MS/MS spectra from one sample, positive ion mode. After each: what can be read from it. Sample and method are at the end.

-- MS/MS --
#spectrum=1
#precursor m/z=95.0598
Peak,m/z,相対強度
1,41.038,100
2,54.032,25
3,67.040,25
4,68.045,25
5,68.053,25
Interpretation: Likely formula C5H6N2 ([M+H]+, ion C5H7N2+). This scan alone may not settle the call. Confidence 0.88. Observed at 400 s.
Peak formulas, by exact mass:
  41.038 C3H5+
Ranked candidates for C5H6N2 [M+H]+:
  3-Pyridinamine, Nc1cccnc1 0.13
  4-aminopyridine, N=c1cc[nH]cc1 0.07
  none of these 0.80

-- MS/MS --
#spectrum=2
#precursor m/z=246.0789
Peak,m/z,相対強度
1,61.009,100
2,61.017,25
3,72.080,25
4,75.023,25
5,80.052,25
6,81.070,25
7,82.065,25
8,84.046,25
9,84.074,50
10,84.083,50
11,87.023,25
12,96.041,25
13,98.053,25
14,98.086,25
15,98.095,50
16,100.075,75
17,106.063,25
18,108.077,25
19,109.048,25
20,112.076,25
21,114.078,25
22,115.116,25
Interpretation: Small ions: 109.048 C3H9O4+, 81.070 C6H9+, 72.080 C4H10N+. No formula scored well. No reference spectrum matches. Observed at 400 s.

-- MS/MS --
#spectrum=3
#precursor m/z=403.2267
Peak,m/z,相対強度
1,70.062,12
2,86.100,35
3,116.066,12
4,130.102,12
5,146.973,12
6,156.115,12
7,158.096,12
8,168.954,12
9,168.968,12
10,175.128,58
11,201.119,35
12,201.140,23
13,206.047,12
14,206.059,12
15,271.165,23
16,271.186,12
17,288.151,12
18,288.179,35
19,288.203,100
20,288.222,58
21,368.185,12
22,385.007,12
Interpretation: The ion is C16H31N6O6+. This scan alone may not settle the call. Observed at 400 s.

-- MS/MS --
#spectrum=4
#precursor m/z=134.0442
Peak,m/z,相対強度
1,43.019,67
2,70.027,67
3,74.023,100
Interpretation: Tentatively Aspartic acid, NC(CC(=O)O)C(=O)O or a related isomer (C4H7NO4, [M+H]+). Likely class: Carboxylic acids and derivatives. Confidence 0.64. Observed at 401 s.
Peak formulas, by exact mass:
  43.019 C2H3O+
  74.023 C2H4NO2+
Ranked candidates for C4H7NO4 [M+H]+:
  Aspartic acid, NC(CC(=O)O)C(=O)O 0.41
  none of these 0.59

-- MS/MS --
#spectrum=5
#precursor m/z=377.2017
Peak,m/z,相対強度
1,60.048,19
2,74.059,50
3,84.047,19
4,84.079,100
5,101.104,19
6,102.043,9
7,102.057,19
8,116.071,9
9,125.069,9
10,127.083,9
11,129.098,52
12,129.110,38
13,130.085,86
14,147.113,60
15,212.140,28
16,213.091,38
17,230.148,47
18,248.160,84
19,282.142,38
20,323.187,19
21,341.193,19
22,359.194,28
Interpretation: Ion formula probably C15H29N4O7+. The call may need more than this one scan. Confidence 0.79. Observed at 401 s.
Peak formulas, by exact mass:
  74.059 C3H8NO+
  84.079 C5H10N+
  116.071 C5H10NO2+
  147.113 C6H15N2O2+
  212.140 C10H18N3O2+
  230.148 C10H20N3O3+
  248.160 C10H22N3O4+
  359.194 C15H27N4O6+

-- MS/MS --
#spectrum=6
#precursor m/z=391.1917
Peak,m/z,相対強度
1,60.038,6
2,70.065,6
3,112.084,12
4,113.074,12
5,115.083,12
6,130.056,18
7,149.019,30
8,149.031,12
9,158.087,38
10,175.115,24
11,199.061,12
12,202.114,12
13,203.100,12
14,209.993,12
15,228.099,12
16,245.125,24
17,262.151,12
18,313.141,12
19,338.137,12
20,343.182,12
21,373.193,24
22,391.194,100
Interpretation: Neutral losses: C5H7NO3 to 262.151. Small ions: 70.065 C4H8N+. No formula scored well. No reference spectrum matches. Observed at 401 s.

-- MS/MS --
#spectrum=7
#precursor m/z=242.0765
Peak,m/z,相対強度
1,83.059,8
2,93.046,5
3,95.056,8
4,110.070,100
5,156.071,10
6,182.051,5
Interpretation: Likely formula C9H11N3O5 ([M+H]+, ion C9H12N3O5+). Likely class: Carboxylic acids and derivatives. This scan alone may not settle the call. Confidence 0.93. Observed at 402 s.
Peak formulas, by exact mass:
  83.059 C4H7N2+
  110.070 C5H8N3+
Ranked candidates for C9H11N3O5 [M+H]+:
  O=C(O)CC(=O)NC(Cc1cnc[nH]1)C(=O)O (in silico) 0.20
  none of these 0.80

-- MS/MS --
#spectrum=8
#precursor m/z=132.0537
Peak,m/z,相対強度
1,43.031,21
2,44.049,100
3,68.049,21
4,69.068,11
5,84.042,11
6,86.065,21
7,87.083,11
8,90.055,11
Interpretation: Small ions: 90.055 C3H8NO2+, 69.068 C5H9+. No formula scored well. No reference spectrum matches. The spectrum may be mixed. Observed at 402 s.

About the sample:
Organism or sample type: Homo sapiens
Acquired on: ABI Sciex 6600 TripleTOF
Material: Cultured cells
Strain: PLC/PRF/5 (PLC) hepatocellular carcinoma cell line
Genotype: circLARP2 knockout
Sample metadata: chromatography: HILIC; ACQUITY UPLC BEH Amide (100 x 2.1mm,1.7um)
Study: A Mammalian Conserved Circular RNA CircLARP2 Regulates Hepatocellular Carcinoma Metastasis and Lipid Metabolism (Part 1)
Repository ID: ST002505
